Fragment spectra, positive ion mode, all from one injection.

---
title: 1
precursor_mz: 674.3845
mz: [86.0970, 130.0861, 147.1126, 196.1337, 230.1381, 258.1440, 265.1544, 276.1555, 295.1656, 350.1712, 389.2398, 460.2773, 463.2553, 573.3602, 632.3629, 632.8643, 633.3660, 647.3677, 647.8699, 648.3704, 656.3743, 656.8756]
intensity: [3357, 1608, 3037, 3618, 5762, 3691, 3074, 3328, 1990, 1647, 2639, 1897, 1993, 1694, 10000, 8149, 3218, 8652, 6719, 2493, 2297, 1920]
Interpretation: Mass differences fit H2O to 656.3743. Small ions: 147.1126 C6H15N2O2+, 130.0861 C6H12NO2+, 86.0970 C5H12N+. Commonly read as 86.0970 (leucine or isoleucine immonium), though other structures fit. RT 246 s.

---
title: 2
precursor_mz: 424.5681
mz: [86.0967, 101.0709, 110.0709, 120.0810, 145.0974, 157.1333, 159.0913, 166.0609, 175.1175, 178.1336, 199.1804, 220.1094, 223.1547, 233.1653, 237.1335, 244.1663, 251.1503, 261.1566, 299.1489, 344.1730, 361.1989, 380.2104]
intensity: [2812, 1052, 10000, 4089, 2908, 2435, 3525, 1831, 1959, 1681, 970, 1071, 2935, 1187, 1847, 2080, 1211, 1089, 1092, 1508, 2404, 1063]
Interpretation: Small ions: 159.0913 C10H11N2+, 157.1333 C8H17N2O+, 145.0974 C6H13N2O2+, 110.0709 C5H8N3+, 101.0709 C4H9N2O+, 86.0967 C5H12N+. Commonly read as 159.0913 (tryptophan immonium), 110.0709 (histidine immonium), 86.0967 (leucine or isoleucine immonium), though other structures fit. RT 247 s.

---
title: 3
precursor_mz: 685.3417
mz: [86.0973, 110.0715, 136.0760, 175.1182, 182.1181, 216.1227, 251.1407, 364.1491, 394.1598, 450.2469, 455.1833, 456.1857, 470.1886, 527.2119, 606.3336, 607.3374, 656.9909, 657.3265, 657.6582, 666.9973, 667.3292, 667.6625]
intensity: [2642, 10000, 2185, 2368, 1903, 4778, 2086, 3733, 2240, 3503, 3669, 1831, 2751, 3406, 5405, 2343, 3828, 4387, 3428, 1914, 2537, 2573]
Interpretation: Mass differences fit H2O to 667.3292. Small ions: 136.0760 C8H10NO+. Commonly read as 136.0760 (tyrosine immonium), though other structures fit. RT 249 s.

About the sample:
Sample origin: Mus musculus
Instrument: impact
Preparation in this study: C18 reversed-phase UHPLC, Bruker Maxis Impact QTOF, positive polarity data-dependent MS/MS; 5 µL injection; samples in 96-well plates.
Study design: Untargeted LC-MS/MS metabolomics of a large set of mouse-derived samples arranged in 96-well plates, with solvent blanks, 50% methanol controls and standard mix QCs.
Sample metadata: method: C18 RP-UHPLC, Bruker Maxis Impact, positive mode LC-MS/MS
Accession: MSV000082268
